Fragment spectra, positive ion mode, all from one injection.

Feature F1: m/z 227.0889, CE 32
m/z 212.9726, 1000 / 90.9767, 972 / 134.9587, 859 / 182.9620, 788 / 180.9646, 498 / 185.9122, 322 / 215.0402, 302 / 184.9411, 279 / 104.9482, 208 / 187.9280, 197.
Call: Reads as inorganic or metal-containing ion. Confidence 0.80. The spectrum may be mixed. Observed at 1133 s.

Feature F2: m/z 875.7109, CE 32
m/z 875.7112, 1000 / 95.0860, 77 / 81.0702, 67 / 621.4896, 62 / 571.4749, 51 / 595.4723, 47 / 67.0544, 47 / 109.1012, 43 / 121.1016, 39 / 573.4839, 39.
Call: Low-mass fragments fit 121.1016 C9H13+, 109.1012 C8H13+, 95.0860 C7H11+, 81.0702 C6H9+, 67.0544 C5H7+. Observed at 1133 s.

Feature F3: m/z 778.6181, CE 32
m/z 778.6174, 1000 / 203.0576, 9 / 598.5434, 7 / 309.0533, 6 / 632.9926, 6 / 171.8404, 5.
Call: Composition C44H85NNaO8+; not identified further. This ion alone may not settle the call. Observed at 1134 s.

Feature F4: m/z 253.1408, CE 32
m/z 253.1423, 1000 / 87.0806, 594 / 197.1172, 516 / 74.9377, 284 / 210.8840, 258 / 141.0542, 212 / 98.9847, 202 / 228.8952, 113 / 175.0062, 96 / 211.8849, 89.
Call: Tentative composition C12H22NaO4+. This spectrum alone may not be enough to confirm it. Confidence 0.62. The spectrum may be mixed. Observed at 1134 s.
Annotated peaks: 87.0806 C5H11O+ | 141.0542 C7H9O3+ | 197.1172 C11H17O3+ (loss of CH5NaO) | 253.1423 C12H22NaO4+ precursor

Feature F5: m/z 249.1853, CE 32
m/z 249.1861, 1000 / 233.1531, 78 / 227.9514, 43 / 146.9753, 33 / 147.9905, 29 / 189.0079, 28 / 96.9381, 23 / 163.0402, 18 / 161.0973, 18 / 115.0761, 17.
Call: Tentative composition C16H25O2+. This spectrum alone may not be enough to confirm it. The spectrum may be mixed. Observed at 1134 s.

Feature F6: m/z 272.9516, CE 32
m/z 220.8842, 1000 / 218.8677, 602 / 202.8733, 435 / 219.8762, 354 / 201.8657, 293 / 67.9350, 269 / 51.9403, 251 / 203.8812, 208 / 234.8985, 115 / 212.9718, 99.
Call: Reads as inorganic or metal-containing ion. Confidence 0.80. The spectrum may be mixed. Observed at 1134 s.

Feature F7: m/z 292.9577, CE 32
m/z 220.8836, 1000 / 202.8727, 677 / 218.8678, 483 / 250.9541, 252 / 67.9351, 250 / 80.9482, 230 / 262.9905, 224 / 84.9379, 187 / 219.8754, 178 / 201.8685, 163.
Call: Reads as inorganic or metal-containing ion. Confidence 0.80. Observed at 1134 s.

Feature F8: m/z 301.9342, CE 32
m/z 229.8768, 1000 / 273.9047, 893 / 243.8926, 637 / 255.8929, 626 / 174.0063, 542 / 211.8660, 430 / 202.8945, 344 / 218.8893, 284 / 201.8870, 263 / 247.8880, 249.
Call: Reads as inorganic or metal-containing ion. Confidence 0.80. Observed at 1134 s.

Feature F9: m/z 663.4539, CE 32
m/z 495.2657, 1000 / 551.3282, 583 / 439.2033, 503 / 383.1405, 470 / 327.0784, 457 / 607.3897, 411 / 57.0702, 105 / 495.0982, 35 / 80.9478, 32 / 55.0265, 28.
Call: [M+H]+ of C42H63O4P; probably Tris(2,4-di-tert-butylphenyl)phosphate, CC(C)(C)c1ccc(OP(=O)(Oc2ccc(C(C)(C)C)cc2C(C)(C)C)Oc2ccc(C(C)(C)C)cc2C(C)(C)C)c(C(C)(C)C)c1 or a near isomer. Class: Organic phosphoric acids and derivatives. Confidence 0.80. Observed at 1134 s.
Structure candidates for C42H63O4P [M+H]+, most likely first: Tris(2,4-di-tert-butylphenyl)phosphate, CC(C)(C)c1ccc(OP(=O)(Oc2ccc(C(C)(C)C)cc2C(C)(C)C)Oc2ccc(C(C)(C)C)cc2C(C)(C)C)c(C(C)(C)C)c1 (47%) | tris(3,5-ditert-butylphenyl) phosphate, CC(C)(C)c1cc(OP(=O)(Oc2cc(C(C)(C)C)cc(C(C)(C)C)c2)Oc2cc(C(C)(C)C)cc(C(C)(C)C)c2)cc(C(C)(C)C)c1 (5%) | tris[2-(2,4,4-trimethylpentan-2-yl)phenyl] phosphate, CC(C)(C)CC(C)(C)c1ccccc1OP(=O)(Oc1ccccc1C(C)(C)CC(C)(C)C)Oc1ccccc1C(C)(C)CC(C)(C)C (5%) | none of these (43%)
Annotated peaks: 57.0702 C4H9+ | 327.0784 C18H16O4P+ | 383.1405 C22H24O4P+ | 439.2033 C26H32O4P+ | 495.2657 C30H40O4P+ | 551.3282 C34H48O4P+ | 607.3897 C38H56O4P+ (loss of C4H8)

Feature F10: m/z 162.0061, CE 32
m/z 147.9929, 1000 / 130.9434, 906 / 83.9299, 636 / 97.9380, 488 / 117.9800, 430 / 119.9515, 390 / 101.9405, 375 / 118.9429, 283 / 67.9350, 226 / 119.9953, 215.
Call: Reads as inorganic or metal-containing ion. Confidence 0.80. The spectrum may be mixed. Observed at 1135 s.

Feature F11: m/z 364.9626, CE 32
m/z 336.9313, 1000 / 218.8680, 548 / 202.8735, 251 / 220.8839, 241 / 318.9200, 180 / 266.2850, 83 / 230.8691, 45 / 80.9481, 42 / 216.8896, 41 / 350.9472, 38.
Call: Reads as inorganic or metal-containing ion. Confidence 0.80. Observed at 1135 s.

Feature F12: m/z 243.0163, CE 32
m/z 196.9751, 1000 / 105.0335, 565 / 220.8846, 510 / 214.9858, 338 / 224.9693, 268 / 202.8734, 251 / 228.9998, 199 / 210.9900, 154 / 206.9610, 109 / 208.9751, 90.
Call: Reads as inorganic or metal-containing ion. Confidence 0.80. Observed at 1135 s.

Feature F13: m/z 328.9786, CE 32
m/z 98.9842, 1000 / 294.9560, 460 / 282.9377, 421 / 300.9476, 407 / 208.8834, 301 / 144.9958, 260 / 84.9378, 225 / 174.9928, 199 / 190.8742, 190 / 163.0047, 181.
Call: Reads as inorganic or metal-containing ion. Confidence 0.80. Observed at 1136 s.

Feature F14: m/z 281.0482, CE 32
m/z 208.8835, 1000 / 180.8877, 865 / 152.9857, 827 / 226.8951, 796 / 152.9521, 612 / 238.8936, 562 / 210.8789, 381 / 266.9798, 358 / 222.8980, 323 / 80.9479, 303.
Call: Reads as inorganic or metal-containing ion. Confidence 0.80. Observed at 1136 s.

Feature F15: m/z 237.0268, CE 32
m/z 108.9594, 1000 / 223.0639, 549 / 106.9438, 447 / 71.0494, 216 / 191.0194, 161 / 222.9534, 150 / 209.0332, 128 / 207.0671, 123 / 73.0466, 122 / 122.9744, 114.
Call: Low-mass fragments fit 71.0494 C4H7O+. The spectrum may be mixed. Observed at 1136 s.

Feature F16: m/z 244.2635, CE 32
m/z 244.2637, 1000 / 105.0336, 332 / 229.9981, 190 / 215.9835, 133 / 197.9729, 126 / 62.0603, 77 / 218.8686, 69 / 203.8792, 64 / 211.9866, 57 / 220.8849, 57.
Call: Ion C15H34NO+, likely [M+H]+ of C15H33NO; structure open. The spectrum may be mixed. Observed at 1136 s.

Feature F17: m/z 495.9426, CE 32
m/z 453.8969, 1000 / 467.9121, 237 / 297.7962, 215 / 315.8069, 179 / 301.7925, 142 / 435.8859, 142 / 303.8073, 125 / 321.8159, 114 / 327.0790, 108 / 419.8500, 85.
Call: Reads as inorganic or metal-containing ion. Confidence 0.80. Observed at 1136 s.

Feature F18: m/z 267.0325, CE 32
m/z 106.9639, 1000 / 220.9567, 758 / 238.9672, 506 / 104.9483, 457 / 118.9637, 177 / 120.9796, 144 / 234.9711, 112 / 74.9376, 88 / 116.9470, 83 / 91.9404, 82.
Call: Reads as inorganic or metal-containing ion. Confidence 0.80. The spectrum may be mixed. Observed at 1136 s.

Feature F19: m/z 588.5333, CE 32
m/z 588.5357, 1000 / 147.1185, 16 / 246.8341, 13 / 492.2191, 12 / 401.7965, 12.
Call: Composition C36H71NNaO3+; not identified further. This ion alone may not settle the call. Observed at 1137 s.

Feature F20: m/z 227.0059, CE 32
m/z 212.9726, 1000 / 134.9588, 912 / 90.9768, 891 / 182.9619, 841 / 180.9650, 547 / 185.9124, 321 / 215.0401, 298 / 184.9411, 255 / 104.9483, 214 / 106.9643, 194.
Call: Reads as inorganic or metal-containing ion. Confidence 0.80. The spectrum may be mixed. Observed at 1137 s.

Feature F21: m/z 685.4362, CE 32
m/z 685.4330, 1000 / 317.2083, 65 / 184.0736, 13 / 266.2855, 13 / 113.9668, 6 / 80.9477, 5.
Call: Composition C42H63NaO4P+; not identified further. This ion alone may not settle the call. Observed at 1137 s.

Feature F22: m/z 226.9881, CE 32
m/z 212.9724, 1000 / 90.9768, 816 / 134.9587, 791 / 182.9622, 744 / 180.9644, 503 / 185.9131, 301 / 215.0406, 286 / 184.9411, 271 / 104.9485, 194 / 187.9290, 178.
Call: Reads as inorganic or metal-containing ion. Confidence 0.80. The spectrum may be mixed. Observed at 1137 s.

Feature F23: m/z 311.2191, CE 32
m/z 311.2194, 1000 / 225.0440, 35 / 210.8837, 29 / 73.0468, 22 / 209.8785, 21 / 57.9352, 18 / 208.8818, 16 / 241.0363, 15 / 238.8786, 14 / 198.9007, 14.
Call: Probably not a sample metabolite as such: magnesium adduct ion, MgC18H32ONa+. This scan alone may not settle the call. Confidence 0.95. Observed at 1137 s.

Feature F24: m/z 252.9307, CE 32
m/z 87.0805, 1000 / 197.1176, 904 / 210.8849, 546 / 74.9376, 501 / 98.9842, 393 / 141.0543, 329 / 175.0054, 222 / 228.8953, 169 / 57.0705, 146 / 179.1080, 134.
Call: Mass differences fit C3H6 to 210.8849. The spectrum may be mixed. Observed at 1138 s.

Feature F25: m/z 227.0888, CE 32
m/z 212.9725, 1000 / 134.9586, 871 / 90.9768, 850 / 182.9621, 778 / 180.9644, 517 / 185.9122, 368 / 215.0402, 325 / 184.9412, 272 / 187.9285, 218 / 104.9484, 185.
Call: Reads as inorganic or metal-containing ion. Confidence 0.80. The spectrum may be mixed. Observed at 1138 s.

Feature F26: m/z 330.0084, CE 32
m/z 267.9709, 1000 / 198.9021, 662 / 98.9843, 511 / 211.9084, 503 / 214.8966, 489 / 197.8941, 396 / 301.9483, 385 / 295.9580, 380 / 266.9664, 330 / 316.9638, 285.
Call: Reads as inorganic or metal-containing ion. Confidence 0.80. Observed at 1138 s.

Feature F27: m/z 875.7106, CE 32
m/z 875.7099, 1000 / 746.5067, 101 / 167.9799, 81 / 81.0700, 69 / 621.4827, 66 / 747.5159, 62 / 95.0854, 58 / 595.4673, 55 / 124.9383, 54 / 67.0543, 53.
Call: Low-mass fragments fit 95.0854 C7H11+, 81.0700 C6H9+, 67.0543 C5H7+. Observed at 1138 s.

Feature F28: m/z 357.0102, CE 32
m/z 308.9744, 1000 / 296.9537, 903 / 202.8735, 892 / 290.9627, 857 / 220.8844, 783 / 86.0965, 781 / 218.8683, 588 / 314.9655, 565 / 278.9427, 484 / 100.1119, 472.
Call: Reads as inorganic or metal-containing ion. Confidence 0.80. Observed at 1138 s.

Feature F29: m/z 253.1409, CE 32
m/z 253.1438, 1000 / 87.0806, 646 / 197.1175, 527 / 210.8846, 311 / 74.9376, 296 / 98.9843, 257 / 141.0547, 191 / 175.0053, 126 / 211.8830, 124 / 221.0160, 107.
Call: Low-mass fragments fit 87.0806 C5H11O+. The spectrum may be mixed. Observed at 1138 s.

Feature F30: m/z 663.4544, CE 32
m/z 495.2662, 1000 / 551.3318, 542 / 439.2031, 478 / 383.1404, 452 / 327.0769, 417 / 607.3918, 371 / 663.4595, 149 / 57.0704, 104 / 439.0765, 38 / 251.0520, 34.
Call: [M+H]+ of C42H63O4P; probably Tris(2,4-di-tert-butylphenyl)phosphate, CC(C)(C)c1ccc(OP(=O)(Oc2ccc(C(C)(C)C)cc2C(C)(C)C)Oc2ccc(C(C)(C)C)cc2C(C)(C)C)c(C(C)(C)C)c1 or a near isomer. Class: Organic phosphoric acids and derivatives. Confidence 0.79. Observed at 1139 s.
Structure candidates for C42H63O4P [M+H]+, most likely first: Tris(2,4-di-tert-butylphenyl)phosphate, CC(C)(C)c1ccc(OP(=O)(Oc2ccc(C(C)(C)C)cc2C(C)(C)C)Oc2ccc(C(C)(C)C)cc2C(C)(C)C)c(C(C)(C)C)c1 (46%) | tris(3,5-ditert-butylphenyl) phosphate, CC(C)(C)c1cc(OP(=O)(Oc2cc(C(C)(C)C)cc(C(C)(C)C)c2)Oc2cc(C(C)(C)C)cc(C(C)(C)C)c2)cc(C(C)(C)C)c1 (5%) | tris[2-(2,4,4-trimethylpentan-2-yl)phenyl] phosphate, CC(C)(C)CC(C)(C)c1ccccc1OP(=O)(Oc1ccccc1C(C)(C)CC(C)(C)C)Oc1ccccc1C(C)(C)CC(C)(C)C (5%) | none of these (44%)
Annotated peaks: 57.0704 C4H9+ | 383.1404 C22H24O4P+ | 439.2031 C26H32O4P+ | 495.2662 C30H40O4P+ | 607.3918 C38H56O4P+ (loss of C4H8) | 663.4595 C42H64O4P+ precursor

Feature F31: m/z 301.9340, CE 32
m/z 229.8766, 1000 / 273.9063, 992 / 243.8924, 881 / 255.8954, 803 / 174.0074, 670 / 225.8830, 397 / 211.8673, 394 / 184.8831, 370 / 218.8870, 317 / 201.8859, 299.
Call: Reads as inorganic or metal-containing ion. Confidence 0.80. Observed at 1139 s.

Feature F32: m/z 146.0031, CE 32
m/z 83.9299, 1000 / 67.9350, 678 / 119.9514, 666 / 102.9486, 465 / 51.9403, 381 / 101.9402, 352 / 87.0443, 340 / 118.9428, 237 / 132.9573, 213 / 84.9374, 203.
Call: Reads as inorganic or metal-containing ion. Confidence 0.80. Observed at 1139 s.

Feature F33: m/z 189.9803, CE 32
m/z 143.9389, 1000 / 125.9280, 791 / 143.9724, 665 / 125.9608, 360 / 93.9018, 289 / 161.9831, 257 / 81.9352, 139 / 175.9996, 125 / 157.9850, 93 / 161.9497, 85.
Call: Reads as inorganic or metal-containing ion. Confidence 0.80. Observed at 1139 s.

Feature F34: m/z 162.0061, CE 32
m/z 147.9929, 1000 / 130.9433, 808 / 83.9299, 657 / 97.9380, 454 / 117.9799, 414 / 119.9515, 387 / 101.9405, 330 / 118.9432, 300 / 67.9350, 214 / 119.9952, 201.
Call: Reads as inorganic or metal-containing ion. Confidence 0.80. The spectrum may be mixed. Observed at 1139 s.

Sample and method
Organism or sample type: Homo sapiens
Acquired on: Thermo Q Exactive HF-X Orbitrap
Sample metadata: birth outcome: Not-live birth; clinical group: low semen quality; material: seminal plasma; chromatography: Reversed phase; Acquity UPLC HSS T3 C18 (100 x 2.1mm, 1.8um)
Study: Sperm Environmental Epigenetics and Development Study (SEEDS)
